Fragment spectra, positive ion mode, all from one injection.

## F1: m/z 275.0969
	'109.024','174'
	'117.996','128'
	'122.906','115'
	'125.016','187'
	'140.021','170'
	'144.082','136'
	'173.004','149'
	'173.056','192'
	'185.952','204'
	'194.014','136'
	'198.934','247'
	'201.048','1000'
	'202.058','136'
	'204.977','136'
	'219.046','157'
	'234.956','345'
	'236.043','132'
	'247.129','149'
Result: [M+H]+ of C14H15N2O2P; best candidate, uncertain: Fosenazide, NNC(=O)CP(=O)(c1ccccc1)c1ccccc1. Some main peaks are unassigned, so the spectrum may be mixed. Elutes at 255 s.

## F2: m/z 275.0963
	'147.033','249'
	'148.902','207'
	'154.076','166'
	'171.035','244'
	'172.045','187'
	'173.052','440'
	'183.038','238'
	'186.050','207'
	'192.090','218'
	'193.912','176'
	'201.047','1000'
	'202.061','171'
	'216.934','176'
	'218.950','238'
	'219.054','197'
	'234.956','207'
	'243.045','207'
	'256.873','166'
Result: Likely Fosenazide, NNC(=O)CP(=O)(c1ccccc1)c1ccccc1 (C14H15N2O2P, [M+H]+). Likely class: Benzene and substituted derivatives. Confidence 0.79. Elutes at 261 s.
Peaks: 147.033: C4H8N2O2P+ | 219.054: C12H12O2P+ (loss of C2H4N2)
Ranked candidates for C14H15N2O2P [M+H]+: Fosenazide, NNC(=O)CP(=O)(c1ccccc1)c1ccccc1 (0.79) | other (0.21)

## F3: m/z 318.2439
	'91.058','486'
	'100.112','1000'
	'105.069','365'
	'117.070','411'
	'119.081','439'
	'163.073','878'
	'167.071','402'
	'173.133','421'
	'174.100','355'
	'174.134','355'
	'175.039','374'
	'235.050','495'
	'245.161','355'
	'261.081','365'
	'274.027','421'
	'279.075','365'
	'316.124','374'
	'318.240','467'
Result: [M+H]+ of C20H31NO2; best candidate, uncertain: drofenine, CCN(CC)CCOC(=O)C(c1ccccc1)C1CCCCC1. Some main peaks are unassigned, so the spectrum may be mixed. Elutes at 266 s.

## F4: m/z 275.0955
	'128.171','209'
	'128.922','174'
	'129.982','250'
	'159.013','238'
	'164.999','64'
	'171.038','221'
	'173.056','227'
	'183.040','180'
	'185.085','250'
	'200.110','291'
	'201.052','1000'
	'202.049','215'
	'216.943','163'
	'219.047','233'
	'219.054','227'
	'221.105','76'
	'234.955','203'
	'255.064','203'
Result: Ion formula C14H16N2O2P+; adduct and structure open. Some main peaks are unassigned, so the spectrum may be mixed. Elutes at 285 s.

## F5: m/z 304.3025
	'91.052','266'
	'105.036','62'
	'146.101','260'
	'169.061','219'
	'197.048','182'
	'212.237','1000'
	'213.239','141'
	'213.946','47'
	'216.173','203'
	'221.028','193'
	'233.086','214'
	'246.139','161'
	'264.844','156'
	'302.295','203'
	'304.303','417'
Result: Best ion formula, uncertain: C21H38N+. Elutes at 324 s.

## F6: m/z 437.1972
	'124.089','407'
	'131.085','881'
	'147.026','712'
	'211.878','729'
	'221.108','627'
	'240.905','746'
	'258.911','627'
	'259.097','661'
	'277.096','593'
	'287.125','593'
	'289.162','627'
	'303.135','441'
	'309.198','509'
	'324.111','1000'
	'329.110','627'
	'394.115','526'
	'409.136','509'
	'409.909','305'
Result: Best ion formula, uncertain: C24H30NaO6+. Another ion of the same compound would help confirm this. Elutes at 327 s.

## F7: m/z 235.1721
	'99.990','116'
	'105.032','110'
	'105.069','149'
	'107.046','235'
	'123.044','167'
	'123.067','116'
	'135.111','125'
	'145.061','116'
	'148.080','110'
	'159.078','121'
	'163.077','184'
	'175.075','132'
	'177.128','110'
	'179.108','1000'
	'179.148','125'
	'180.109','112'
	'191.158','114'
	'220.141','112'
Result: Best ion formula, uncertain: C15H23O2+. A better scan would help confirm this. Elutes at 349 s.

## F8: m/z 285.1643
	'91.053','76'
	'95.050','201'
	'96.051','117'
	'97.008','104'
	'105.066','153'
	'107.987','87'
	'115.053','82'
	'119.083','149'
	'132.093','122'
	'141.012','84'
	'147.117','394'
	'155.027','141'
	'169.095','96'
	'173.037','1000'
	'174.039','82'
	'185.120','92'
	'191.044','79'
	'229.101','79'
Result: Likely formula C15H25O3P ([M+H]+, ion C15H26O3P+). A better scan would help confirm this. Confidence 0.90. Elutes at 350 s.
Peaks: 91.053: C7H7+ | 115.053: C9H7+ | 119.083: C9H11+ | 147.117: C11H15+ | 173.037: C7H10O3P+

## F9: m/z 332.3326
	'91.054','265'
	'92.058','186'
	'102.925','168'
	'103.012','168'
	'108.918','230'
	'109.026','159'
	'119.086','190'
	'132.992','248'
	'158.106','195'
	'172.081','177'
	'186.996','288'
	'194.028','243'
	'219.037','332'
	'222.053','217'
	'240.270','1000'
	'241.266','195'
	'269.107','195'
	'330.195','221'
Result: [M]+ of C23H42N; a weak lead is Benzyl-dimethyl-tetradecylammonium, CCCCCCCCCCCCCC[N+](C)(C)Cc1ccccc1 or something close to it. Some main peaks are unassigned, so the spectrum may be mixed. Elutes at 352 s.

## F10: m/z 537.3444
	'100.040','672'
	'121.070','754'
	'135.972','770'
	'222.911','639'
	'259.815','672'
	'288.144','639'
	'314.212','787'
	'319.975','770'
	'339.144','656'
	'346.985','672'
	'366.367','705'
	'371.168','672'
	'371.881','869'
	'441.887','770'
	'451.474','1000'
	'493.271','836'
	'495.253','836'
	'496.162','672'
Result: Best ion formula, uncertain: C28H50NaO8+. A better scan would help confirm this. Elutes at 353 s.

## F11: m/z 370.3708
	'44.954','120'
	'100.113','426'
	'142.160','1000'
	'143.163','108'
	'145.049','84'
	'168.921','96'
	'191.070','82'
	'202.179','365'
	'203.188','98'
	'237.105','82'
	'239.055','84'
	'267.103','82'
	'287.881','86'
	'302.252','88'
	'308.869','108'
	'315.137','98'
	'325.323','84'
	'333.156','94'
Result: Best ion formula, uncertain: C23H48NO2+. A better scan would help confirm this. Confidence 0.80. Elutes at 359 s.
Peaks: 100.113: C6H14N+ | 142.160: C9H20N+ | 202.179: C11H24NO2+

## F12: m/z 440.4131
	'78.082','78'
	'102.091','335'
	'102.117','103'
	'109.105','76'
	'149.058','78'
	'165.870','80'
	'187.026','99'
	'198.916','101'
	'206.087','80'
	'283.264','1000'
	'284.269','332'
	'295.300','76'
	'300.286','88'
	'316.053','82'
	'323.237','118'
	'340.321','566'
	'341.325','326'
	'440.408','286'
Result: Likely formula C27H53NO3 ([M+H]+, ion C27H54NO3+). A better scan would help confirm this. Confidence 0.90. Elutes at 360 s.
Peaks: 102.091: C5H12NO+ | 283.264: C18H35O2+ | 295.300: C20H39O+ | 300.286: C18H38NO2+ | 340.321: C21H42NO2+ | 440.408: C27H54NO3+ (precursor)
Ranked candidates for C27H53NO3 [M+H]+: CCCCCCCCCCCCCCCC(=O)OCCN1C(C)(C)CC(O)CC1(C)C (in silico) (0.19) | other (0.81)

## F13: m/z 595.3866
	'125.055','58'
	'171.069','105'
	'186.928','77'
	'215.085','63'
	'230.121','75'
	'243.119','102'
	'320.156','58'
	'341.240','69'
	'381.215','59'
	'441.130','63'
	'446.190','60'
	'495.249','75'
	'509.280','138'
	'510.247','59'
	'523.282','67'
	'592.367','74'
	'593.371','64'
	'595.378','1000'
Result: Best ion formula, uncertain: C33H55O9+. A better scan would help confirm this. Elutes at 370 s.

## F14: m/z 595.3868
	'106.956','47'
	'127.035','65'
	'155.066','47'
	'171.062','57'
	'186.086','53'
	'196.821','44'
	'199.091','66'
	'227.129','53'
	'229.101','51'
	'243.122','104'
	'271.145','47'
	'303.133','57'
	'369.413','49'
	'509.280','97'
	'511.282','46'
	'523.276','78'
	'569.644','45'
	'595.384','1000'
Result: Best ion formula, uncertain: C33H55O9+. A better scan would help confirm this. Elutes at 371 s.

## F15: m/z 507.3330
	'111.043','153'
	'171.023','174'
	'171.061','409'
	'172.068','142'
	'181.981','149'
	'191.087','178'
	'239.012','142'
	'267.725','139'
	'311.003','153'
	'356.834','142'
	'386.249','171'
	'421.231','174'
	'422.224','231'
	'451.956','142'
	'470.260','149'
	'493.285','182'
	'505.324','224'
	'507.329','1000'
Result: Best ion formula, uncertain: C29H47O7+. A better scan would help confirm this. Some main peaks are unassigned, so the spectrum may be mixed. Elutes at 372 s.

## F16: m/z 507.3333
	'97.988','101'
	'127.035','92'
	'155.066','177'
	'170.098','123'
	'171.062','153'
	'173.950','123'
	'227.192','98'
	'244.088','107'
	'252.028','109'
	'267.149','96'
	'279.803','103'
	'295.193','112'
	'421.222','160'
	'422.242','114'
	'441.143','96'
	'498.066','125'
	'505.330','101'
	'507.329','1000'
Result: Best ion formula, uncertain: C29H47O7+. A better scan would help confirm this. Elutes at 373 s.

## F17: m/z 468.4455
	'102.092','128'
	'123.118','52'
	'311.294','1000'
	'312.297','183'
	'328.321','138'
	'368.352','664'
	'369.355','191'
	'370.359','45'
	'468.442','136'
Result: [M+H]+ of C29H57NO3; a weak lead is CCCCCCCCCCCCCCCCCC(=O)OCCN1C(C)(C)CC(O)CC1(C)C or something close to it. Likely class: Fatty Acyls. Confidence 0.61. Elutes at 383 s.
Peaks: 102.092: C5H12NO+ | 123.118: C9H15+ | 311.294: C20H39O2+ | 328.321: C20H42NO2+ | 368.352: C23H46NO2+ | 468.442: C29H58NO3+ (precursor)
Ranked candidates for C29H57NO3 [M+H]+: CCCCCCCCCCCCCCCCCC(=O)OCCN1C(C)(C)CC(O)CC1(C)C (0.61) | other (0.39)

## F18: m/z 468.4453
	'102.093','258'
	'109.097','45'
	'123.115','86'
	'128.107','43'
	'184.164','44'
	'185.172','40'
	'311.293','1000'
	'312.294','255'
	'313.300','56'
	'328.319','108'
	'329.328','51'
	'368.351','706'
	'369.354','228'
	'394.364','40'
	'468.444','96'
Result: [M+H]+ of C29H57NO3; a weak lead is CCCCCCCCCCCCCCCCCC(=O)OCCN1C(C)(C)CC(O)CC1(C)C or something close to it. Likely class: Fatty Acyls. Confidence 0.60. Elutes at 384 s.
Peaks: 102.093: C5H12NO+ | 123.115: C9H15+ | 128.107: C7H14NO+ | 311.293: C20H39O2+ | 328.319: C20H42NO2+ | 368.351: C23H46NO2+ | 394.364: C25H48NO2+ (loss of C4H10O) | 468.444: C29H58NO3+ (precursor)
Ranked candidates for C29H57NO3 [M+H]+: CCCCCCCCCCCCCCCCCC(=O)OCCN1C(C)(C)CC(O)CC1(C)C (0.60) | other (0.40)

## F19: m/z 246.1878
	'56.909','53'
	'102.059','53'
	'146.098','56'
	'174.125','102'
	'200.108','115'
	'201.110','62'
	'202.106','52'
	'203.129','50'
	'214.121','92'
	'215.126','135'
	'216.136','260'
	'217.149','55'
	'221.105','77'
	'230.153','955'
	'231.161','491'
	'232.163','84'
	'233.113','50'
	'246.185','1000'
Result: Likely formula C16H23NO ([M+H]+, ion C16H24NO+). Confidence 0.89. Elutes at 387 s.
Peaks: 146.098: C10H12N+ | 216.136: C14H18NO+ (loss of C2H6) | 230.153: C15H20NO+ (loss of CH4) | 246.185: C16H24NO+ (precursor)
Ranked candidates for C16H23NO [M+H]+: 5,7-ditert-butyl-2-methyl-1,3-benzoxazole, Cc1nc2cc(C(C)(C)C)cc(C(C)(C)C)c2o1 (0.33) | 6,8-ditert-butyl-2H-pyrano[2,3-c]pyridine, CC(C)(C)c1cc2c(c(C(C)(C)C)n1)OCC=C2 (0.04) | other (0.63)

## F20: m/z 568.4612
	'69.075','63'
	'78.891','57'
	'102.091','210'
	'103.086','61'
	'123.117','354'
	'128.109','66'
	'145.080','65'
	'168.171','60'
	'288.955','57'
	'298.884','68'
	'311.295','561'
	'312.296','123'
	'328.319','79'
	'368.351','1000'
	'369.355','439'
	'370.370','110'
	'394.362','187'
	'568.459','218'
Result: Likely formula C33H61NO6 ([M+H]+, ion C33H62NO6+). Confidence 0.84. Elutes at 389 s.
Peaks: 102.091: C5H12NO+ | 123.117: C9H15+ | 128.109: C7H14NO+ | 311.295: C20H39O2+ | 328.319: C20H42NO2+ | 368.351: C23H46NO2+ | 370.370: C23H48NO2+ | 394.362: C25H48NO2+ | 568.459: C33H62NO6+ (precursor)
Ranked candidates for C33H61NO6 [M+H]+: CCCCCCCCCCCCCCCCCC(=O)OCCN1C(C)(C)CC(OC(=O)CCC(=O)O)CC1(C)C (in silico) (0.22) | other (0.78)

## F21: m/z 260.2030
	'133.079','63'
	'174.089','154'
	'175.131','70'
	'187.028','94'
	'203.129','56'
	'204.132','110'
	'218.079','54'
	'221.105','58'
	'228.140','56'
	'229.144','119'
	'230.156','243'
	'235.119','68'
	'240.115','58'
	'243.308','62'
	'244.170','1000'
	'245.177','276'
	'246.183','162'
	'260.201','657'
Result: Likely formula C17H25NO ([M+H]+, ion C17H26NO+). Confidence 0.79. Elutes at 404 s.
Peaks: 174.089: C11H12NO+ (loss of C6H14) | 230.156: C15H20NO+ (loss of C2H6) | 244.170: C16H22NO+ (loss of CH4) | 246.183: C16H24NO+ (loss of CH2) | 260.201: C17H26NO+ (precursor)

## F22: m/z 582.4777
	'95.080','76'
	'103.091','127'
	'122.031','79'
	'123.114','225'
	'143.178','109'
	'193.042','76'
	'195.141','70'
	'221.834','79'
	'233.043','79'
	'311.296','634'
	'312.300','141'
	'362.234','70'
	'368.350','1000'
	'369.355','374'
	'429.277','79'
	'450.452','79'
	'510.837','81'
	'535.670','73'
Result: Best ion formula, uncertain: C34H64NO6+. A better scan would help confirm this. Confidence 0.78. Elutes at 407 s.
Peaks: 143.178: C10H23+ | 311.296: C20H39O2+ | 368.350: C23H46NO2+

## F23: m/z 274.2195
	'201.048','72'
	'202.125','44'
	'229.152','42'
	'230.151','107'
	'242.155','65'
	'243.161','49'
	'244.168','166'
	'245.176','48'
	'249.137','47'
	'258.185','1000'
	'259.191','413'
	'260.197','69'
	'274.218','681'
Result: Likely formula C18H27NO ([M+H]+, ion C18H28NO+). A better scan would help confirm this. Confidence 0.72. Elutes at 421 s.
Peaks: 230.151: C15H20NO+ (loss of C3H8) | 244.168: C16H22NO+ (loss of C2H6) | 258.185: C17H24NO+ (loss of CH4) | 274.218: C18H28NO+ (precursor)
Ranked candidates for C18H27NO [M+H]+: 5,7-ditert-butyl-2-propan-2-yl-1,3-benzoxazole, CC(C)c1nc2cc(C(C)(C)C)cc(C(C)(C)C)c2o1 (0.20) | CC(C)(C)c1cc(C2=NCCC2)cc(C(C)(C)C)c1O (in silico) (0.09) | other (0.71)

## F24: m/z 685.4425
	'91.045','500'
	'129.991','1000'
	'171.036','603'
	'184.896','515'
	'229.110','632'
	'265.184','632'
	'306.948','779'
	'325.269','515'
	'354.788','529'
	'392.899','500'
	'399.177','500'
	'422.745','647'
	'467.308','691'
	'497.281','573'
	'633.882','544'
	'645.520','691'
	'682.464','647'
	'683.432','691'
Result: Best ion formula, uncertain: C42H63NaO4P+. Another ion of the same compound would help confirm this. Elutes at 426 s.

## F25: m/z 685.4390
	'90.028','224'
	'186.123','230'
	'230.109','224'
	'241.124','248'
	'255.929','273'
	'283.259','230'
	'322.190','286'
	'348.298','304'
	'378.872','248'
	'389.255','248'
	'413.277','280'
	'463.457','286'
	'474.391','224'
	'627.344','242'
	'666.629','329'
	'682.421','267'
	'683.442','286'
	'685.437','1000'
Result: Ion formula C42H63NaO4P+; adduct and structure open. Another ion of the same compound would help confirm this. Elutes at 429 s.

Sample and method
Instrument: maXis
Study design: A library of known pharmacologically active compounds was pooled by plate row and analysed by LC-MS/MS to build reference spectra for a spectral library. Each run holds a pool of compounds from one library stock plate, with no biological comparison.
Dose: 10 µM
Run type: standard
Extract: methanol
Data set: NIH Pharmacologically Active Library
Repository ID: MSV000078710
